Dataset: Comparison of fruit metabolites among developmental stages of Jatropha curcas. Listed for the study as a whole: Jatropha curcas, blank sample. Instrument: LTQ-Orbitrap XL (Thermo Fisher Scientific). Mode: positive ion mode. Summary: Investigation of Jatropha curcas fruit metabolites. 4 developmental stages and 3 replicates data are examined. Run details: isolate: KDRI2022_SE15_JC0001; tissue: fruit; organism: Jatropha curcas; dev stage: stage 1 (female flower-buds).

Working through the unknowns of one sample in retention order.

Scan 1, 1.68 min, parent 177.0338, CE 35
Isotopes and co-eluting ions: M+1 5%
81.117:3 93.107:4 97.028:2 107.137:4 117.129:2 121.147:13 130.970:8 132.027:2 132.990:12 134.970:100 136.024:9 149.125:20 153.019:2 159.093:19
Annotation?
Reads as inorganic or metal-containing ion. This scan alone may not settle the call.

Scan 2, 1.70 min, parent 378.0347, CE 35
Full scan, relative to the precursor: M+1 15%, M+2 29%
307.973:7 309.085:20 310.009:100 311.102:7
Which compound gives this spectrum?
Reads as inorganic or metal-containing ion. This scan alone may not settle the call.

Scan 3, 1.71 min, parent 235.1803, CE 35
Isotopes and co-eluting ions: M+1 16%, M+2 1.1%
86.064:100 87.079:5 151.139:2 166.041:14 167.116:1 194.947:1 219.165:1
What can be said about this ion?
Ion formula probably C14H23N2O+. This scan alone may not settle the call. Some main peaks are unassigned, so the spectrum may be mixed.

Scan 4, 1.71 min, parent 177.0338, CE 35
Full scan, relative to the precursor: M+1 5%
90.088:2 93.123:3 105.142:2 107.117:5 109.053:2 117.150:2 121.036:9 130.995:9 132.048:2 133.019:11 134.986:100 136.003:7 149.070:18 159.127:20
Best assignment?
Reads as inorganic or metal-containing ion. This scan alone may not settle the call.

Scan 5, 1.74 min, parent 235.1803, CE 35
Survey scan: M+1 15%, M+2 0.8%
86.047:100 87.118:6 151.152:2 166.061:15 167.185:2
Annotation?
Ion formula probably C14H23N2O+. This scan alone may not settle the call.
Peaks: 87.118 = C6H15+

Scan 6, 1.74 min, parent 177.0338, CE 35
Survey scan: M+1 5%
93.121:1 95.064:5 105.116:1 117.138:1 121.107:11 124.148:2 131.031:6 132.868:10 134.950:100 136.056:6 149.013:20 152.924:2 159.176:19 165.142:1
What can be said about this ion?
Reads as inorganic or metal-containing ion. This scan alone may not settle the call.

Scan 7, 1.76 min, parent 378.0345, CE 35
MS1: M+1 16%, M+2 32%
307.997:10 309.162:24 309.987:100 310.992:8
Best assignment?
Reads as inorganic or metal-containing ion.

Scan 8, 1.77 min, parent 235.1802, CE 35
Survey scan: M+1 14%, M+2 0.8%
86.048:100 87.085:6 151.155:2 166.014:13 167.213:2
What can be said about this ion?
Ion formula probably C14H23N2O+. This scan alone may not settle the call.

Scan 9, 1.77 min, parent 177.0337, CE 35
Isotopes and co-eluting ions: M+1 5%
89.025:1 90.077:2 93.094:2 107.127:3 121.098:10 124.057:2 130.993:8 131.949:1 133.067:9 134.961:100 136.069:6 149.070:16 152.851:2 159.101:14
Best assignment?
Reads as inorganic or metal-containing ion. This scan alone may not settle the call.

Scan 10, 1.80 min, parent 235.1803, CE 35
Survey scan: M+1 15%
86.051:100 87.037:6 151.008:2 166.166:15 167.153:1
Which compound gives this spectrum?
Ion formula probably C14H23N2O+. This scan alone may not settle the call. Some main peaks are unassigned, so the spectrum may be mixed.

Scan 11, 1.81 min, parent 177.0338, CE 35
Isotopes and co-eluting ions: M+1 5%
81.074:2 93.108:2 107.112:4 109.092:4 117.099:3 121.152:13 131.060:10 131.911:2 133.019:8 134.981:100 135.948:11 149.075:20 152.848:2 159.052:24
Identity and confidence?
Reads as inorganic or metal-containing ion. This scan alone may not settle the call.

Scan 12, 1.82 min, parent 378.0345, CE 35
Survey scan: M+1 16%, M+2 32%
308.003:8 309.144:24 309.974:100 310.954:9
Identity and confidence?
Reads as inorganic or metal-containing ion.

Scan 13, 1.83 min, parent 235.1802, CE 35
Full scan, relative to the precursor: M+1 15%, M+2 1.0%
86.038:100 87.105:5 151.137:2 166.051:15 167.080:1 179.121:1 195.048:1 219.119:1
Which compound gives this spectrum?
Ion formula probably C14H23N2O+. This scan alone may not settle the call. Some main peaks are unassigned, so the spectrum may be mixed.

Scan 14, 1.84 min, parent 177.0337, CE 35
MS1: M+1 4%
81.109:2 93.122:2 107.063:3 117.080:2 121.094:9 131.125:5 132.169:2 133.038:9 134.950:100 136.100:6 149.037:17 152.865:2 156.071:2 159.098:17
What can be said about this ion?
Reads as inorganic or metal-containing ion. This scan alone may not settle the call.

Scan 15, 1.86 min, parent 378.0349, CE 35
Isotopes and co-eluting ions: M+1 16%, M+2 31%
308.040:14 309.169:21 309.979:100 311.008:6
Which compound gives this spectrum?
Reads as inorganic or metal-containing ion. This scan alone may not settle the call.

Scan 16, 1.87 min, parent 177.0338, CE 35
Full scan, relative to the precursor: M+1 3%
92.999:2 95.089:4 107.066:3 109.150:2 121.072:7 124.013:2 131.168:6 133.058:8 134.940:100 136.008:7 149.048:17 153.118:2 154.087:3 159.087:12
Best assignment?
Reads as inorganic or metal-containing ion. This scan alone may not settle the call.

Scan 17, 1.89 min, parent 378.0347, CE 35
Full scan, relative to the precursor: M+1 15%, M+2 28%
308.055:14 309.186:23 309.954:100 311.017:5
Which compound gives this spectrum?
Reads as inorganic or metal-containing ion. This scan alone may not settle the call.

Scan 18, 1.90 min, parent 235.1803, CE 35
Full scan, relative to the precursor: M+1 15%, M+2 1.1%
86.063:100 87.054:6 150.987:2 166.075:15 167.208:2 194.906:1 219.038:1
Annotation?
Ion formula probably C14H23N2O+. Some main peaks are unassigned, so the spectrum may be mixed.

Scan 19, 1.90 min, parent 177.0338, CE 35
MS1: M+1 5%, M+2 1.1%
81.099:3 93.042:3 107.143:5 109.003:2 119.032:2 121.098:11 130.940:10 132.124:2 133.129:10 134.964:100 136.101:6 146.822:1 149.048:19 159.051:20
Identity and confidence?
Reads as inorganic or metal-containing ion. This scan alone may not settle the call.

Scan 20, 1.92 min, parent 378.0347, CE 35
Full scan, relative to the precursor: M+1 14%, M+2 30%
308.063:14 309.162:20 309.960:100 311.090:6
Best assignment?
Reads as inorganic or metal-containing ion. This scan alone may not settle the call.

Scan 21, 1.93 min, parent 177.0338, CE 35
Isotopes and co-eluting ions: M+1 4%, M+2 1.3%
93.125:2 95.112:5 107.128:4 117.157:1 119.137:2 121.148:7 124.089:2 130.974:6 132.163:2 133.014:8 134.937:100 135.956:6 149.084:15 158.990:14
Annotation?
Reads as inorganic or metal-containing ion. This scan alone may not settle the call.

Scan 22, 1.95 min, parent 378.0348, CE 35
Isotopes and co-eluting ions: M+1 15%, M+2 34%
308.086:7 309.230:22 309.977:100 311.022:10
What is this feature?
Reads as inorganic or metal-containing ion. This scan alone may not settle the call.

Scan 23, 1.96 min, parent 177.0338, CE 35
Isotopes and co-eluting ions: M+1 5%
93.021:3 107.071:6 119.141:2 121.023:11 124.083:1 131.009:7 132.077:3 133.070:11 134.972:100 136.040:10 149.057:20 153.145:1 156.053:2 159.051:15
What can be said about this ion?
Reads as inorganic or metal-containing ion. This scan alone may not settle the call.

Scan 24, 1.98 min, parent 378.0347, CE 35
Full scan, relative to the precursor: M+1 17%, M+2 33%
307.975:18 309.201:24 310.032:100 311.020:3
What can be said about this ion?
Reads as inorganic or metal-containing ion. This scan alone may not settle the call.

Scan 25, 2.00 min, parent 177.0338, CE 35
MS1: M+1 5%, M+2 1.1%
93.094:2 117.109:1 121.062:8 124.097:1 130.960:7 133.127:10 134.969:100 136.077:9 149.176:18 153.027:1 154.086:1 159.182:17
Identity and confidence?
Reads as inorganic or metal-containing ion. This scan alone may not settle the call.

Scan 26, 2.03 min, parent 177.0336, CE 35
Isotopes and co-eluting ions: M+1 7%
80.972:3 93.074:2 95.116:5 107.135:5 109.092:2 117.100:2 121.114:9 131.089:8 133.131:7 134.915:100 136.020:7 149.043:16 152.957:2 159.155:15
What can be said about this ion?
Reads as inorganic or metal-containing ion. This scan alone may not settle the call.

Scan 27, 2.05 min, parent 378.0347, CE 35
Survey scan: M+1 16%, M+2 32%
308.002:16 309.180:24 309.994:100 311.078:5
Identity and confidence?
Reads as inorganic or metal-containing ion. This scan alone may not settle the call.

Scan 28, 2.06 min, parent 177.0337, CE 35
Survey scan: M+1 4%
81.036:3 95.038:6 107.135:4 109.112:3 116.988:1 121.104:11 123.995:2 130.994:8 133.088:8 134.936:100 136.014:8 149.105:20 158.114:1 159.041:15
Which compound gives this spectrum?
Reads as inorganic or metal-containing ion. This scan alone may not settle the call.

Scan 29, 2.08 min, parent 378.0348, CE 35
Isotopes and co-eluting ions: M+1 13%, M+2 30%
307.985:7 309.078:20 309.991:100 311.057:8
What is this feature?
Reads as inorganic or metal-containing ion. This scan alone may not settle the call.
